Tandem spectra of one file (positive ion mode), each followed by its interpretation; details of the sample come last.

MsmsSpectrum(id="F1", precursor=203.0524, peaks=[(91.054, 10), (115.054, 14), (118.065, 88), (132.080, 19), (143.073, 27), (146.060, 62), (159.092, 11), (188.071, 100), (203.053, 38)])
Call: Reads as calcium adduct ion (CaC6H15N2OS+). Confidence 0.57. It comes off at 1.1 min.

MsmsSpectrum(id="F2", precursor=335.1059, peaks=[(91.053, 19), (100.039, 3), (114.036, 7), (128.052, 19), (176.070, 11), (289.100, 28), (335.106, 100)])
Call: Precursor loses CH2O2 to 289.100. Fragments with one fitting formula: 91.053 C7H7+. Commonly read as 91.053 (benzyl or tropylium), though other structures fit. Formula: undetermined. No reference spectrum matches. It comes off at 3.1 min.

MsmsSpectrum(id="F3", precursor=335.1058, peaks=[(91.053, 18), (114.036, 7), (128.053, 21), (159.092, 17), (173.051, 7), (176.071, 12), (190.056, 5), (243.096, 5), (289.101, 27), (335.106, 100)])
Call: Fragments with one fitting formula: 91.053 C7H7+. Commonly read as 91.053 (benzyl or tropylium), though other structures fit. Formula: undetermined. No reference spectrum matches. It comes off at 3.6 min.

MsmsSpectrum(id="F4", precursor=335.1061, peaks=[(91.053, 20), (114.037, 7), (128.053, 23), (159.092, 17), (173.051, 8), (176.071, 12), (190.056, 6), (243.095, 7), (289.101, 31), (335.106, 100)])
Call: Fragments with one fitting formula: 91.053 C7H7+. Commonly read as 91.053 (benzyl or tropylium), though other structures fit. Formula: undetermined. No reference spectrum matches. It comes off at 3.6 min.

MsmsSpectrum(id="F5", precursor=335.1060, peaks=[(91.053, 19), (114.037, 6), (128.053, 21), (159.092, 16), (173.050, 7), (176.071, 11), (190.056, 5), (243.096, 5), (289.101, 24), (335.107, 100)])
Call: Fragments with one fitting formula: 91.053 C7H7+. Commonly read as 91.053 (benzyl or tropylium), though other structures fit. Formula: undetermined. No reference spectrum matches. It comes off at 3.6 min.

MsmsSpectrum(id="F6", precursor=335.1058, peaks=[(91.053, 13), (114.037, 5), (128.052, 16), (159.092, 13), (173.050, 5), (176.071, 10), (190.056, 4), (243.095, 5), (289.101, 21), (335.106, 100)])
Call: Fragments with one fitting formula: 91.053 C7H7+. Commonly read as 91.053 (benzyl or tropylium), though other structures fit. Formula: undetermined. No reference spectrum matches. It comes off at 3.9 min.

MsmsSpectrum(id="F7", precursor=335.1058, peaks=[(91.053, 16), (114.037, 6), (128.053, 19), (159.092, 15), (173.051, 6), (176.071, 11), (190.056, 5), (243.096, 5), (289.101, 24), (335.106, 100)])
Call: Fragments with one fitting formula: 91.053 C7H7+. Commonly read as 91.053 (benzyl or tropylium), though other structures fit. Formula: undetermined. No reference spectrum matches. It comes off at 3.9 min.

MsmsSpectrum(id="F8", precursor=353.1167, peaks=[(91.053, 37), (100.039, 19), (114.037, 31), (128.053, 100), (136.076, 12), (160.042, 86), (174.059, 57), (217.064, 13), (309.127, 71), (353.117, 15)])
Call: Fragments with one fitting formula: 100.039 C4H6NO2+, 91.053 C7H7+. Commonly read as 91.053 (benzyl or tropylium), though other structures fit. Formula: undetermined. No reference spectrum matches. It comes off at 4.2 min.

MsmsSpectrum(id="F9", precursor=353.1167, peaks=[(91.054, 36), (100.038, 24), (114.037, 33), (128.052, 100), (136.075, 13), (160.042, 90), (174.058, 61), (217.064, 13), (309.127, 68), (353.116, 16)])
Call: Likely Benzylpenicilloic acid, CC1(C)SC(C(NC(=O)Cc2ccccc2)C(=O)O)NC1C(=O)O (C16H20N2O5S, [M+H]+). Class: Carboxylic acids and derivatives. Confidence 0.70. It comes off at 4.3 min.
Fragment ions: 91.054 = C7H7+ benzyl/tropylium; 100.038 = C4H6NO2+; 114.037 = C5H8NS+; 128.052 = C6H10NS+; 136.075 = C8H10NO+ (*NC(=O)Cc1ccccc1); 160.042 = C6H10NO2S+ (*C1NC(C(=O)O)C(C)(C)S1); 353.116 = C16H21N2O5S+ precursor
Possible structures for C16H20N2O5S [M+H]+ (probability): Benzylpenicilloic acid, CC1(C)SC(C(NC(=O)Cc2ccccc2)C(=O)O)NC1C(=O)O (0.70); CC1(C)C(C(=O)O)N2C(=O)C(NC(=O)Cc3ccccc3)C2[SH]1O (0.07); none of these (0.23)

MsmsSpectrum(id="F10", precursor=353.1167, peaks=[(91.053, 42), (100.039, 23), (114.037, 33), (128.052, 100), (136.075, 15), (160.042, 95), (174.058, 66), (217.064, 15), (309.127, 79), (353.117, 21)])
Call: Likely Benzylpenicilloic acid, CC1(C)SC(C(NC(=O)Cc2ccccc2)C(=O)O)NC1C(=O)O (C16H20N2O5S, [M+H]+). Class: Carboxylic acids and derivatives. Confidence 0.70. It comes off at 4.3 min.
Fragment ions: 91.053 = C7H7+ benzyl/tropylium; 100.039 = C4H6NO2+; 114.037 = C5H8NS+; 128.052 = C6H10NS+; 136.075 = C8H10NO+ (*NC(=O)Cc1ccccc1); 160.042 = C6H10NO2S+ (*C1NC(C(=O)O)C(C)(C)S1); 353.117 = C16H21N2O5S+ precursor
Possible structures for C16H20N2O5S [M+H]+ (probability): Benzylpenicilloic acid, CC1(C)SC(C(NC(=O)Cc2ccccc2)C(=O)O)NC1C(=O)O (0.70); CC1(C)C(C(=O)O)N2C(=O)C(NC(=O)Cc3ccccc3)C2[SH]1O (0.07); none of these (0.23)

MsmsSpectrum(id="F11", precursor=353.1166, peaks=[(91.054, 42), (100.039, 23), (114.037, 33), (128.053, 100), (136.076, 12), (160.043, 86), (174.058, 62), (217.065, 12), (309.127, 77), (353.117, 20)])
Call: Ion formula probably C16H21N2O5S+. This ion alone may not settle the call. It comes off at 4.5 min.

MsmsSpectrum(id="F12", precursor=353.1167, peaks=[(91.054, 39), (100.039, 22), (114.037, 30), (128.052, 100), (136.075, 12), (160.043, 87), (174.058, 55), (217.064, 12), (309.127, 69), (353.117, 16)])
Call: Likely Benzylpenicilloic acid, CC1(C)SC(C(NC(=O)Cc2ccccc2)C(=O)O)NC1C(=O)O (C16H20N2O5S, [M+H]+). It comes off at 4.5 min.

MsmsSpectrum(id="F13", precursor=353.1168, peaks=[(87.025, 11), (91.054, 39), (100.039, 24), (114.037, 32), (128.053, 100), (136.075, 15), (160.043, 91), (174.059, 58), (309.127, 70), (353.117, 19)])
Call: Likely Benzylpenicilloic acid, CC1(C)SC(C(NC(=O)Cc2ccccc2)C(=O)O)NC1C(=O)O (C16H20N2O5S, [M+H]+). It comes off at 4.5 min.

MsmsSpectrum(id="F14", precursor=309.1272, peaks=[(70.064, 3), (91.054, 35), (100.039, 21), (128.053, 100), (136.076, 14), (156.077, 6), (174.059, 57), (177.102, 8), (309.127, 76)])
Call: Fragments with one fitting formula: 100.039 C4H6NO2+, 91.054 C7H7+. Commonly read as 91.054 (benzyl or tropylium), though other structures fit. Formula: undetermined. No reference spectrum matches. It comes off at 4.7 min.

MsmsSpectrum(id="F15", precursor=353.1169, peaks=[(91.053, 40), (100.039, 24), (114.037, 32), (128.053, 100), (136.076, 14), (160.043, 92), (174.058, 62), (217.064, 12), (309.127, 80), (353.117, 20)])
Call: Fragments with one fitting formula: 100.039 C4H6NO2+, 91.053 C7H7+. Commonly read as 91.053 (benzyl or tropylium), though other structures fit. Formula: undetermined. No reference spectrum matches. It comes off at 4.8 min.

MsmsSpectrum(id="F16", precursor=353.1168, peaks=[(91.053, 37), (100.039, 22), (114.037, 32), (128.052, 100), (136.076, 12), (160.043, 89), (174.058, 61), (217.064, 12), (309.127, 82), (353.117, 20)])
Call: Fragments with one fitting formula: 100.039 C4H6NO2+, 91.053 C7H7+. Commonly read as 91.053 (benzyl or tropylium), though other structures fit. Formula: undetermined. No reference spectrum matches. It comes off at 4.8 min.

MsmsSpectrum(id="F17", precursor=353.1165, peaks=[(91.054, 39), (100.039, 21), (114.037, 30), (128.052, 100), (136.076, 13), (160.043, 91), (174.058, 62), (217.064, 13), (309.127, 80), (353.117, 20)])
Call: Fragments with one fitting formula: 100.039 C4H6NO2+, 91.054 C7H7+. Commonly read as 91.054 (benzyl or tropylium), though other structures fit. Formula: undetermined. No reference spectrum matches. It comes off at 4.8 min.

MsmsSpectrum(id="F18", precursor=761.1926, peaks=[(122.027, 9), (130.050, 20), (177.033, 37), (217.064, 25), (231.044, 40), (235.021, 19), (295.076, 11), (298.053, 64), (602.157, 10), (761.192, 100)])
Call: Fragments with one fitting formula: 130.050 C5H8NO3+. Formula: undetermined. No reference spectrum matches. It comes off at 4.9 min.

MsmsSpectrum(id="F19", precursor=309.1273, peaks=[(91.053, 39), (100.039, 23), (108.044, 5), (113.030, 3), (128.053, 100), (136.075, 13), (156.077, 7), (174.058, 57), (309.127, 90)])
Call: Fragments with one fitting formula: 136.075 C8H10NO+, 108.044 C6H6NO+, 100.039 C4H6NO2+, 91.053 C7H7+. Commonly read as 91.053 (benzyl or tropylium), though other structures fit. Formula: undetermined. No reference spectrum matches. It comes off at 5.0 min.

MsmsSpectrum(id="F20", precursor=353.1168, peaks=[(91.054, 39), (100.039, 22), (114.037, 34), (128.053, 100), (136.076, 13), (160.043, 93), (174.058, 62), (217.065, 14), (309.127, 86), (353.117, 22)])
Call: Ion formula probably C16H21N2O5S+. This ion alone may not settle the call. It comes off at 5.0 min.

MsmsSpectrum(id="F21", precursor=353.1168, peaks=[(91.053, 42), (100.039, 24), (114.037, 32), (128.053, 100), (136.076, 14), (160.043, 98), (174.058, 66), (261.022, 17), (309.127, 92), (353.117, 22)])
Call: Precursor loses CO2 to 309.127. Fragments with one fitting formula: 100.039 C4H6NO2+, 91.053 C7H7+. Commonly read as 91.053 (benzyl or tropylium), though other structures fit. Formula: undetermined. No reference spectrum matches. It comes off at 5.1 min.

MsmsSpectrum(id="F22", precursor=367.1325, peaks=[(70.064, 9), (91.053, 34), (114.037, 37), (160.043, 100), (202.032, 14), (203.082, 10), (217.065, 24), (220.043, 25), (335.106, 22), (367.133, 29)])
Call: The ion is C17H23N2O5S+. This scan alone may not settle the call. It comes off at 5.7 min.

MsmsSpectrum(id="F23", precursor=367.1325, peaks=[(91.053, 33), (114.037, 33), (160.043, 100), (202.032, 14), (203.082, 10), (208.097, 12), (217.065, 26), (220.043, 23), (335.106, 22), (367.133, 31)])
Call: Ion formula probably C17H23N2O5S+. This scan alone may not settle the call. It comes off at 5.7 min.

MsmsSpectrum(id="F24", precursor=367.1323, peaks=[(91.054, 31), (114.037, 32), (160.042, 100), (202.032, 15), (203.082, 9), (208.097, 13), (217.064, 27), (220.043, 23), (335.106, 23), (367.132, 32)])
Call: Ion formula probably C17H23N2O5S+. This scan alone may not settle the call. Confidence 0.73. It comes off at 5.7 min.
Fragment ions: 91.054 = C7H7+; 114.037 = C5H8NS+; 160.042 = C6H10NO2S+; 208.097 = C14H12N2+•; 367.132 = C17H23N2O5S+ precursor
Possible structures for C17H22N2O5S [M+H]+ (probability): COC(=O)C(NC(=O)Cc1ccccc1)C1NC(C(=O)O)C(C)(C)S1 (0.41); none of these (0.59)

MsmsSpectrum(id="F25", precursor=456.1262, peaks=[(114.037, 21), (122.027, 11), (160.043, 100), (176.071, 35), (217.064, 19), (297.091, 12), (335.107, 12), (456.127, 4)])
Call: The ion is C19H26N3O6S2+. It comes off at 5.9 min.

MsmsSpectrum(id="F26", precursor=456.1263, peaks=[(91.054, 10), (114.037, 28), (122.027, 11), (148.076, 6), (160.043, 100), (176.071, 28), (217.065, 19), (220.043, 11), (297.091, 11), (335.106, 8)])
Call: The ion is C19H26N3O6S2+. It comes off at 5.9 min.

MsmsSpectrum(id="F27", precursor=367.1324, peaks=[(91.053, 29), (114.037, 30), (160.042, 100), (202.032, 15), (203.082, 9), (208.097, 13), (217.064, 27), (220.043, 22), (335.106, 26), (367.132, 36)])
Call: [M+H]+ of C17H22N2O5S; best candidate, uncertain: COC(=O)C(NC(=O)Cc1ccccc1)C1NC(C(=O)O)C(C)(C)S1. Class: Carboxylic acids and derivatives. This scan alone may not settle the call. Confidence 0.61. It comes off at 5.9 min.
Fragment ions: 91.053 = C7H7+; 114.037 = C5H8NS+; 160.042 = C6H10NO2S+; 367.132 = C17H23N2O5S+ precursor
Possible structures for C17H22N2O5S [M+H]+ (probability): COC(=O)C(NC(=O)Cc1ccccc1)C1NC(C(=O)O)C(C)(C)S1 (0.61); none of these (0.39)

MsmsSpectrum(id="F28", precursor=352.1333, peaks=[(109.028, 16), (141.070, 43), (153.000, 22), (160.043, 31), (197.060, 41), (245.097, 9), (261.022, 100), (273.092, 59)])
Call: The ion is C16H22N3O4S+. This scan alone may not settle the call. It comes off at 5.9 min.

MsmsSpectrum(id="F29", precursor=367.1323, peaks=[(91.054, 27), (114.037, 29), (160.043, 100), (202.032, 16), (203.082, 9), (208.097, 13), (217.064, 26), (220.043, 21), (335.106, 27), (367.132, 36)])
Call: [M+H]+ of C17H22N2O5S; best candidate, uncertain: COC(=O)C(NC(=O)Cc1ccccc1)C1NC(C(=O)O)C(C)(C)S1. Class: Carboxylic acids and derivatives. This scan alone may not settle the call. Confidence 0.59. It comes off at 6.0 min.
Fragment ions: 91.054 = C7H7+; 114.037 = C5H8NS+; 160.043 = C6H10NO2S+; 367.132 = C17H23N2O5S+ precursor
Possible structures for C17H22N2O5S [M+H]+ (probability): COC(=O)C(NC(=O)Cc1ccccc1)C1NC(C(=O)O)C(C)(C)S1 (0.59); none of these (0.41)

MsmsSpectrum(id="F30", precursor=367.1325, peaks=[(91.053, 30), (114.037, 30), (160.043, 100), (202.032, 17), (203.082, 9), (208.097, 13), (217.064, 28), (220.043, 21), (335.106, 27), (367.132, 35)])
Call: Ion formula probably C17H23N2O5S+. This scan alone may not settle the call. It comes off at 6.0 min.

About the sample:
Organism or sample type: Mus musculus
MS platform: impact II
Preparation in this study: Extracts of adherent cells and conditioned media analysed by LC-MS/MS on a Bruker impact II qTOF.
Treatment: unexposed control
Time: 3 h post exposure
Material: cells
Strain: RAW264.7
Title: Burkholderia thailandensis-exposed Murine Airway Epithelial and Murine Macrophage Cells and Monocultures
